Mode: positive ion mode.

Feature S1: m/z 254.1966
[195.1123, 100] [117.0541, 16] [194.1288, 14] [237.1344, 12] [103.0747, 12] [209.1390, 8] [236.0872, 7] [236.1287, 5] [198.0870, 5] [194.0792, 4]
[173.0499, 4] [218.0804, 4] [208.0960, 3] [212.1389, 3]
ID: Tentative composition C11H28NO5+. This scan alone may not settle the call. Observed at 1.1 min.

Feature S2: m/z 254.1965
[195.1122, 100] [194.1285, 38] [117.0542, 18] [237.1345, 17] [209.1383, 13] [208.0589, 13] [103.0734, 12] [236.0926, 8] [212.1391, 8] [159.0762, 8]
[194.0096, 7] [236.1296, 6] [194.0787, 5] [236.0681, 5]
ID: Tentative composition C11H28NO5+. This scan alone may not settle the call. Observed at 0.9 min.

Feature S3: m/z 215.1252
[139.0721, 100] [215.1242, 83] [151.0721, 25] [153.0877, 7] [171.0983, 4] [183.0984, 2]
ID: Tentatively 2-N,4-N-bis(methoxymethyl)-1,3,5-triazine-2,4,6-triamine, COCNc1nc(N)nc(NCOC)n1 or a related isomer (C7H14N6O2, [M+H]+). Estimated probability 0.51. Observed at 1.3 min.
Structure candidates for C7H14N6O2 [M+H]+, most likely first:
- 2-N,2-N-bis(methoxymethyl)-1,3,5-triazine-2,4,6-triamine, COCN(COC)c1nc(N)nc(N)n1 30%
- 2-N,4-N-bis(methoxymethyl)-1,3,5-triazine-2,4,6-triamine, COCNc1nc(N)nc(NCOC)n1 30%
- other 40%

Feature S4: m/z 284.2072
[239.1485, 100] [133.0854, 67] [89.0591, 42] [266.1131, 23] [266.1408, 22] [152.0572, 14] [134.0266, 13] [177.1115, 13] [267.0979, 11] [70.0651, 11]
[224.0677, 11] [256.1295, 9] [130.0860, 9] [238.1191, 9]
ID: Likely formula C12H26O6 ([M+NH4]+, ion C12H30NO6+). This scan alone may not settle the call. Estimated probability 0.86. Observed at 1.1 min.
Structure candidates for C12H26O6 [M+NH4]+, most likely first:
- 3,6,9,12,15-Pentaoxaheptadecan-1-ol, CCOCCOCCOCCOCCOCCO 49%
- other 51%
Peak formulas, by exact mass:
- m/z 89.0591 C4H9O2+
- m/z 133.0854 C6H13O3+
- m/z 239.1485 C10H23O6+ (loss of C2H7N)

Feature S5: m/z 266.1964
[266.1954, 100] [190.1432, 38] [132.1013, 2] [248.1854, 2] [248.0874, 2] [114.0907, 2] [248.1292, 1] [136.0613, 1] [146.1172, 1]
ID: Likely formula C12H27NO5 ([M+H]+, ion C12H28NO5+). Estimated probability 0.84. Observed at 1.2 min.
Structure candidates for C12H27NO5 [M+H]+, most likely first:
- CC(O)COCCN(CCO)CCOCC(C)O (in silico) 15%
- OCCCOCCN(CCO)CCOCCCO (in silico) 5%
- other 80%
Peak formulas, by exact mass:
- m/z 114.0907 C6H12NO+
- m/z 132.1013 C6H14NO2+
- m/z 190.1432 C9H20NO3+ (loss of C3H8O2)
- m/z 248.1854 C12H26NO4+ (loss of H2O)
- m/z 266.1954 precursor

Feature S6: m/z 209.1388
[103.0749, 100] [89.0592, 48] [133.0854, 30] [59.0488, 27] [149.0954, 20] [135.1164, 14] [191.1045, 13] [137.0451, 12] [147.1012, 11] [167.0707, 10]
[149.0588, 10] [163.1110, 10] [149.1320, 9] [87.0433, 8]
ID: Tentatively COCCOCCOCCOCCO or a related isomer (C9H20O5, [M+H]+). Class: Organooxygen compounds. Estimated probability 0.52. Observed at 1.0 min.
Structure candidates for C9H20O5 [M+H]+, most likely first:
- COCCOCCOCCOCCO 32%
- other 68%
Peak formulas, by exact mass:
- m/z 59.0488 C3H7O+
- m/z 87.0433 C4H7O2+
- m/z 89.0592 C4H9O2+
- m/z 103.0749 C5H11O2+
- m/z 133.0854 C6H13O3+ (loss of C3H8O2)
- m/z 147.1012 C7H15O3+ (loss of C2H6O2)

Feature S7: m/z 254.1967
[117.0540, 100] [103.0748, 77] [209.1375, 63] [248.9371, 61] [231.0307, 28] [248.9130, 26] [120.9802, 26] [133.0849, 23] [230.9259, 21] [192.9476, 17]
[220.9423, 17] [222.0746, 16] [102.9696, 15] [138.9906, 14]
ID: Likely formula C11H24O5 ([M+NH4]+, ion C11H28NO5+). This scan alone may not settle the call. Estimated probability 0.77. Observed at 0.7 min.
Peak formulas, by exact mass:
- m/z 103.0748 C5H11O2+
- m/z 117.0540 C5H9O3+
- m/z 133.0849 C6H13O3+
- m/z 209.1375 C9H21O5+ (loss of C2H7N)

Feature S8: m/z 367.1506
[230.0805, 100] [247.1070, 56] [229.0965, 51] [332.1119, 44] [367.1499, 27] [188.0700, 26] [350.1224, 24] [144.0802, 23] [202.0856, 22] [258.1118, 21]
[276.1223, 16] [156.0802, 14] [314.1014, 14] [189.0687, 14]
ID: [M+H]+ of C17H22N2O7; probably 1-beta-D-Glucopyranosyl-L-tryptophan, NC(Cc1cn(C2OC(CO)C(O)C(O)C2O)c2ccccc12)C(=O)O or a near isomer. Estimated probability 0.74. Observed at 1.1 min.
Structure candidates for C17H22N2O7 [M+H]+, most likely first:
- Tryptophan 2-C-mannoside, NC(Cc1c(C2OC(CO)C(O)C(O)C2O)[nH]c2ccccc12)C(=O)O 30%
- O=C(O)C1Cc2c([nH]c3ccccc23)C(C(O)C(O)C(O)C(O)CO)N1 12%
- 1-beta-D-Glucopyranosyl-L-tryptophan, NC(Cc1cn(C2OC(CO)C(O)C(O)C2O)c2ccccc12)C(=O)O 10%
- other 48%
Peak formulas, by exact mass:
- m/z 144.0802 C10H10N+
- m/z 156.0802 C11H10N+
- m/z 188.0700 C11H10NO2+
- m/z 189.0687 C15H9+
- m/z 202.0856 C12H12NO2+
- m/z 229.0965 C13H13N2O2+
- m/z 230.0805 C13H12NO3+
- m/z 247.1070 C13H15N2O3+
- m/z 258.1118 C15H16NO3+
- m/z 276.1223 C15H18NO4+ (loss of C2H5NO3)
- m/z 314.1014 C17H16NO5+ (loss of 2 H2O + NH3)
- m/z 332.1119 C17H18NO6+ (loss of H2O + NH3)
- m/z 350.1224 C17H20NO7+ (loss of NH3)
- m/z 367.1499 precursor

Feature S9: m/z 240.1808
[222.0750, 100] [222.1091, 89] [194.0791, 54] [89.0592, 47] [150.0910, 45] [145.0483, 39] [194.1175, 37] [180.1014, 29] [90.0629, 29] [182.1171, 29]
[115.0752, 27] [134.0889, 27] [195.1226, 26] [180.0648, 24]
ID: Ion formula C10H26NO5+; adduct and structure open. This scan alone may not settle the call. Observed at 1.1 min.

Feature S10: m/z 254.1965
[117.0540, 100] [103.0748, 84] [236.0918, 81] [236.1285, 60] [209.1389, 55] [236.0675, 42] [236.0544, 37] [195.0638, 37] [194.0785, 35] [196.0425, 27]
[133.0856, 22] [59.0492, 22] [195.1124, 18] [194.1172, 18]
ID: Tentative composition C11H28NO5+. This scan alone may not settle the call. Observed at 1.2 min.

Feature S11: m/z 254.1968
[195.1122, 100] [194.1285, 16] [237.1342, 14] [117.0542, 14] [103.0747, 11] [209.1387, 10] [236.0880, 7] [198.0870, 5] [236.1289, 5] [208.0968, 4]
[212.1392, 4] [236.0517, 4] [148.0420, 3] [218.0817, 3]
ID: Tentative composition C11H28NO5+. This scan alone may not settle the call. Observed at 1.0 min.

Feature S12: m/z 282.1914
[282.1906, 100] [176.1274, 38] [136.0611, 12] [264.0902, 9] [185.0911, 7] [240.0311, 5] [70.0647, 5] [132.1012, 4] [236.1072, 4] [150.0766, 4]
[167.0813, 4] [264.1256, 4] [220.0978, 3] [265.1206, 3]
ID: Ion formula C12H28NO6+; adduct and structure open. This scan alone may not settle the call. Observed at 0.9 min.

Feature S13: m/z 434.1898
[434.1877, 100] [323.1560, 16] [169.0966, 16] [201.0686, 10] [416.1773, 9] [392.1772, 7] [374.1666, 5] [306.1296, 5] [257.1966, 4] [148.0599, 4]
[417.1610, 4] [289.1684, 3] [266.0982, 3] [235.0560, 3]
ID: Likely formula C17H31N5O4S2 ([M+H]+, ion C17H32N5O4S2+). This scan alone may not settle the call. Estimated probability 0.80. Observed at 1.0 min.
Peak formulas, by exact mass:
- m/z 148.0599 C5H10NO4+
- m/z 169.0966 C8H13N2O2+
- m/z 257.1966 C12H25N4O2+
- m/z 266.0982 C9H20N3O2S2+
- m/z 289.1684 C12H25N4O2S+
- m/z 306.1296 C12H24N3O2S2+
- m/z 323.1560 C12H27N4O2S2+
- m/z 374.1666 C15H28N5O2S2+ (loss of C2H4O2)
- m/z 392.1772 C15H30N5O3S2+ (loss of C2H2O)
- m/z 416.1773 C17H30N5O3S2+ (loss of H2O)
- m/z 417.1610 C17H29N4O4S2+ (loss of NH3)
- m/z 434.1877 precursor

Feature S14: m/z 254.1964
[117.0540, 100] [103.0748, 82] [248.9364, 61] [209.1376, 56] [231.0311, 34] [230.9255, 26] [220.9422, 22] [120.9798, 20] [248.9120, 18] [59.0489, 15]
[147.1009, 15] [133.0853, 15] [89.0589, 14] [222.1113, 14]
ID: Likely formula C11H24O5 ([M+NH4]+, ion C11H28NO5+). This scan alone may not settle the call. Estimated probability 0.77. Observed at 0.8 min.
Peak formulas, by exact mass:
- m/z 59.0489 C3H7O+
- m/z 89.0589 C4H9O2+
- m/z 103.0748 C5H11O2+
- m/z 117.0540 C5H9O3+
- m/z 133.0853 C6H13O3+
- m/z 209.1376 C9H21O5+ (loss of C2H7N)

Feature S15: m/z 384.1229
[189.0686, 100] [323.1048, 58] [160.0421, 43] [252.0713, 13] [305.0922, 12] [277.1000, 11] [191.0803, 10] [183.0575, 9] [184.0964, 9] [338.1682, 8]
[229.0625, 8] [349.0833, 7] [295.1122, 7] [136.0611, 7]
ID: Tentatively amoxicilloic acid, CC1(C)SC(C(NC(=O)C(N)c2ccc(O)cc2)C(=O)O)NC1C(=O)O or a related isomer (C16H21N3O6S, [M+H]+). Estimated probability 0.51. Observed at 1.2 min.
Structure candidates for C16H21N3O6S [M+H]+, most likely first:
- amoxicilloic acid, CC1(C)SC(C(NC(=O)C(N)c2ccc(O)cc2)C(=O)O)NC1C(=O)O 51%
- CC(C)(S)C(N=CC(NC(=O)C(N)c1ccc(O)cc1)C(=O)O)C(=O)O 5%
- other 44%
Peak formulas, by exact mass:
- m/z 160.0421 C6H10NO2S+
- m/z 183.0575 C8H11N2OS+
- m/z 184.0964 C9H14NO3+
- m/z 191.0803 C10H11N2O2+
- m/z 229.0625 C9H13N2O3S+
- m/z 252.0713 C15H12N2S+•
- m/z 277.1000 C14H17N2O2S+
- m/z 305.0922 C12H19NO6S+•
- m/z 323.1048 C15H19N2O4S+ (loss of CH3NO2)
- m/z 349.0833 C16H17N2O5S+ (loss of H2O + NH3)

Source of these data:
Source given for the study: environmental samples
Instrument: LTQ Orbitrap Elite
Material: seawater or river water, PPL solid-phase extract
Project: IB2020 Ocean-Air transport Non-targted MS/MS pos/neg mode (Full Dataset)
